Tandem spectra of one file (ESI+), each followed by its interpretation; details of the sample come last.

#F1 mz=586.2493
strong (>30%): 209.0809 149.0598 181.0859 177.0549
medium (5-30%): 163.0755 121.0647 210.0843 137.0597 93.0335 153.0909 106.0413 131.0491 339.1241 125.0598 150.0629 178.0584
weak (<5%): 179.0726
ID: [M+NH4]+ of C27H36O13; a weak lead is Citrusin B, COc1cc(C(O)C(CO)Oc2c(OC)cc(C=CCO)cc2OC)ccc1OC1OC(CO)C(O)C(O)C1O or something close to it. Estimated probability 0.52. Eluted at 146 s.
Assigned peaks: 93.0335: C6H5O+ | 121.0647: C8H9O+ | 125.0598: C7H9O2+ | 131.0491: C9H7O+ | 137.0597: C8H9O2+ | 149.0598: C9H9O2+ | 153.0909: C9H13O2+ | 163.0755: C10H11O2+ | 177.0549: C10H9O3+ | 181.0859: C10H13O3+ | 209.0809: C11H13O4+
Structure candidates for C27H36O13 [M+NH4]+, most likely first: 29% Citrusin B, COc1cc(C(O)C(CO)Oc2c(OC)cc(C=CCO)cc2OC)ccc1OC1OC(CO)C(O)C(O)C1O | 11% Guaiacylglycerol beta-sinapyl ether 7-O-glucoside, COc1cc(C(OC2OC(CO)C(O)C(O)C2O)C(CO)Oc2c(OC)cc(C=CCO)cc2OC)ccc1O | 3% COc1cc(C(O)C(CO)Oc2c(OC)cc(C=CCOC3OC(CO)C(O)C(O)C3O)cc2OC)ccc1O | 57% not listed

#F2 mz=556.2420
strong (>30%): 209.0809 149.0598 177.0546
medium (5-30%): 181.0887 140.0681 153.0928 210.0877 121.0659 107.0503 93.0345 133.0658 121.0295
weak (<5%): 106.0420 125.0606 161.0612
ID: Ion formula probably C26H38NO12+. This ion alone may not settle the call. Estimated probability 0.64. Eluted at 146 s.
Assigned peaks: 125.0606: C7H9O2+ | 133.0658: C9H9O+ | 149.0598: C9H9O2+ | 177.0546: C10H9O3+ | 181.0887: C13H11N+• | 209.0809: C11H13O4+

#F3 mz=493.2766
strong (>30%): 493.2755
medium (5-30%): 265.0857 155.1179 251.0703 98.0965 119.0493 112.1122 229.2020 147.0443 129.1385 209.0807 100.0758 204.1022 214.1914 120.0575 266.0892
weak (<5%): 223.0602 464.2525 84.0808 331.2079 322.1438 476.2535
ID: Small ions: 155.1179 C8H15N2O+, 129.1385 C7H17N2+, 112.1122 C7H14N+, 100.0758 C5H10NO+, 98.0965 C6H12N+, 84.0808 C5H10N+. Possible markers: 84.0808 (lysine or pipecolate immonium). Candidate ion formulas, none certain: C23H37N6O6+, score 0.21. Eluted at 153 s.

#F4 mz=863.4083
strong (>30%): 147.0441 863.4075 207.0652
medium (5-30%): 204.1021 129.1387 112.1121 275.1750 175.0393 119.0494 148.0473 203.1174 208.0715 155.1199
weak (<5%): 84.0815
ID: Small ions: 129.1387 C7H17N2+, 112.1121 C7H14N+. Eluted at 152 s.

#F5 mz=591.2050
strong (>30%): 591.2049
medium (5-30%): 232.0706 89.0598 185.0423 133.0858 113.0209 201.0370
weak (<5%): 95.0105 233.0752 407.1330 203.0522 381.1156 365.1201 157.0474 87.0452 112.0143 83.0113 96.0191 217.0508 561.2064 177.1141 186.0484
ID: C27H36NaO13+; most likely C27H36O13 as [M+Na]+. No structure assigned. Estimated probability 0.99. Eluted at 146 s.
Assigned peaks: 83.0113: C2H4NaO2+ | 89.0598: C4H9O2+ | 95.0105: C3H4NaO2+ | 113.0209: C3H6NaO3+ | 133.0858: C6H13O3+ | 157.0474: C5H10NaO4+ | 185.0423: C6H10NaO5+ | 201.0370: C6H10NaO6+ | 203.0522: C6H12NaO6+ | 232.0706: C11H13NaO4+• | 365.1201: C16H22NaO8+ | 381.1156: C16H22NaO9+ | 591.2049: C27H36NaO13+ (precursor)
Structure candidates for C27H36O13 [M+Na]+, most likely first: 6% Citrusin B, COc1cc(C(O)C(CO)Oc2c(OC)cc(C=CCO)cc2OC)ccc1OC1OC(CO)C(O)C(O)C1O | 5% COc1cc(C(O)C(COC2OC(CO)C(O)C(O)C2O)Oc2c(OC)cc(C=CCO)cc2OC)ccc1O | 5% Guaiacylglycerol beta-sinapyl ether 7-O-glucoside, COc1cc(C(OC2OC(CO)C(O)C(O)C2O)C(CO)Oc2c(OC)cc(C=CCO)cc2OC)ccc1O | 84% not listed

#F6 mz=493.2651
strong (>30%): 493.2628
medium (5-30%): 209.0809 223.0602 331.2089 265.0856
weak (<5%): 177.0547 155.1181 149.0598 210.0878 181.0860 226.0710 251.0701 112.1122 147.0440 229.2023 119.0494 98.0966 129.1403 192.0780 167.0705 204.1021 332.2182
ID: Small ions: 155.1181 C8H15N2O+, 112.1122 C7H14N+, 98.0966 C6H12N+. Eluted at 150 s.

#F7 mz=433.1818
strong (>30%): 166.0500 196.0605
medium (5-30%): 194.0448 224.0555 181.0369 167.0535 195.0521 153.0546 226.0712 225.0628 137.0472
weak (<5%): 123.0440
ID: C18H29N2O10+; most likely C18H25NO10 as [M+NH4]+. No structure assigned. Estimated probability 0.81. Eluted at 143 s.
Assigned peaks: 123.0440: C7H7O2+ | 153.0546: C8H9O3+ | 166.0500: C8H8NO3+ | 181.0369: C8H7NO4+• | 194.0448: C9H8NO4+ | 196.0605: C9H10NO4+ | 224.0555: C10H10NO5+ | 226.0712: C10H12NO5+

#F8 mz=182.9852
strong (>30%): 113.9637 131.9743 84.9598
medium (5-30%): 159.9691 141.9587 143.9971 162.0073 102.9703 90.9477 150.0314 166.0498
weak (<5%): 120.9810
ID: Likely inorganic or metal-containing ion. Estimated probability 0.80. Eluted at 147 s.

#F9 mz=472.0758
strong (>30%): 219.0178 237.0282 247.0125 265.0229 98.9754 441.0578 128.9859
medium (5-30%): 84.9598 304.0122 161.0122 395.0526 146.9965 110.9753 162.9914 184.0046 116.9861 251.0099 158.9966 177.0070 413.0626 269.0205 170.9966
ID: Likely metal adduct ion. Estimated probability 0.78. Eluted at 144 s.

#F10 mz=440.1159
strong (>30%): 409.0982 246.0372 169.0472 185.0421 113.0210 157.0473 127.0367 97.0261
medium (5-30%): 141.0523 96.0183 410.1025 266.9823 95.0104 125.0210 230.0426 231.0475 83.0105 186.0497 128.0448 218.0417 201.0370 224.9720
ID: C17H23NNaO11+; most likely C17H23NO11 as [M+Na]+. No structure assigned. Estimated probability 0.78. Eluted at 143 s.
Assigned peaks: 83.0105: C2H4NaO2+ | 95.0104: C3H4NaO2+ | 97.0261: C3H6NaO2+ | 113.0210: C3H6NaO3+ | 125.0210: C4H6NaO3+ | 127.0367: C4H8NaO3+ | 141.0523: C5H10NaO3+ | 157.0473: C5H10NaO4+ | 169.0472: C6H10NaO4+ | 185.0421: C6H10NaO5+ | 201.0370: C6H10NaO6+ | 218.0417: C9H9NNaO4+ | 230.0426: C10H9NNaO4+ | 231.0475: C7H12NaO7+ | 246.0372: C10H9NNaO5+ | 409.0982: C16H20NNaO10+•
Structure candidates for C17H23NO11 [M+Na]+, most likely first: 44% HDM2BOA-glucoside, COc1ccc2c(c1OC)OC(OC1OC(CO)C(O)C(O)C1O)C(=O)N2OC | 56% not listed

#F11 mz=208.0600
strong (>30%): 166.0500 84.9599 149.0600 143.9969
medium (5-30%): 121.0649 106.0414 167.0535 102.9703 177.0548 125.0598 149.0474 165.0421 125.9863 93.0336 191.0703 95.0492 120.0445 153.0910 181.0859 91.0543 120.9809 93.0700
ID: Ion formula probably C10H10NO4+. This scan alone may not settle the call. Estimated probability 0.79. Eluted at 144 s.
Assigned peaks: 91.0543: C7H7+ | 93.0336: C6H5O+ | 93.0700: C7H9+ | 95.0492: C6H7O+ | 106.0414: C7H6O+• | 120.0445: C7H6NO+ (C3H4O3 lost) | 121.0649: C8H9O+ (C2HNO3 lost) | 125.0598: C7H9O2+ (C3HNO2 lost) | 149.0474: C8H7NO2+• | 149.0600: C9H9O2+ (CHNO2 lost) | 165.0421: C8H7NO3+• | 166.0500: C8H8NO3+ (C2H2O lost)

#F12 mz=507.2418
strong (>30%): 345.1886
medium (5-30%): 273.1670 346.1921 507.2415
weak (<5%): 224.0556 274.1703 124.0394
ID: C21H40NaO12+; most likely C21H40O12 as [M+Na]+. No structure assigned. Estimated probability 0.89. Eluted at 151 s.
Assigned peaks: 273.1670: C12H26NaO5+ | 345.1886: C15H30NaO7+ | 507.2415: C21H40NaO12+ (precursor)

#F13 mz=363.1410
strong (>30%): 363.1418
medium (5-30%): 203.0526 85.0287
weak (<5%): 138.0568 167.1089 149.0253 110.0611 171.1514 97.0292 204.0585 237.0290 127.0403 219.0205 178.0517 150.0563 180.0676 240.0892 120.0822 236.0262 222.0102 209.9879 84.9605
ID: Ion formula probably C17H24NaO7+. Estimated probability 0.51. Eluted at 142 s.
Assigned peaks: 85.0287: C4H5O2+ | 97.0292: C5H5O2+ | 203.0526: C6H12NaO6+ | 363.1418: C17H24NaO7+ (precursor)

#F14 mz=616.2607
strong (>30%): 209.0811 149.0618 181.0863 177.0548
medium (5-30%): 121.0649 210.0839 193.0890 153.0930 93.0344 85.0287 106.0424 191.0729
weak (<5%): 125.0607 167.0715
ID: [M+NH4]+ of C28H38O14; a weak lead is COc1cc(C(O)C(COC2OC(CO)C(O)C(O)C2O)Oc2c(OC)cc(C=CCO)cc2OC)cc(OC)c1O or something close to it. Estimated probability 0.52. Eluted at 146 s.
Assigned peaks: 85.0287: C4H5O2+ | 93.0344: C6H5O+ | 121.0649: C8H9O+ | 125.0607: C7H9O2+ | 177.0548: C10H9O3+ | 181.0863: C10H13O3+ | 193.0890: C14H11N+• | 209.0811: C11H13O4+
Structure candidates for C28H38O14 [M+NH4]+, most likely first: 7% COc1cc(C(O)C(COC2OC(CO)C(O)C(O)C2O)Oc2c(OC)cc(C=CCO)cc2OC)cc(OC)c1O | 4% COc1cc(C=CCO)cc(OC)c1OC(CO)C(O)c1cc(OC)c(OC2OC(CO)C(O)C(O)C2O)c(OC)c1 | 3% COc1cc(C(O)C(COC2C(O)OC(CO)C(O)C2O)Oc2c(OC)cc(C=CCO)cc2OC)cc(OC)c1O | 86% not listed

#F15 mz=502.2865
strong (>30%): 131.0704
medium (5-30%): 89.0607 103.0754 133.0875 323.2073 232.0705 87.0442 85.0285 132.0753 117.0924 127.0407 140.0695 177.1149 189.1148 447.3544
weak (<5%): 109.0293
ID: C21H44NO12+; most likely C21H40O12 as [M+NH4]+. No structure assigned. Estimated probability 0.86. Eluted at 152 s.
Assigned peaks: 85.0285: C4H5O2+ | 87.0442: C4H7O2+ | 89.0607: C4H9O2+ | 103.0754: C5H11O2+ | 109.0293: C6H5O2+ | 131.0704: C6H11O3+ | 323.2073: C15H31O7+

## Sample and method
Sample origin: Zea mays
MS platform: Q-Exactive
Preparation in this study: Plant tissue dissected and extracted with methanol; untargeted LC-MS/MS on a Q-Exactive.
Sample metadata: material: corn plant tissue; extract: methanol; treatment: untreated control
Project: Corn-Bacillus Interaction V
Keywords: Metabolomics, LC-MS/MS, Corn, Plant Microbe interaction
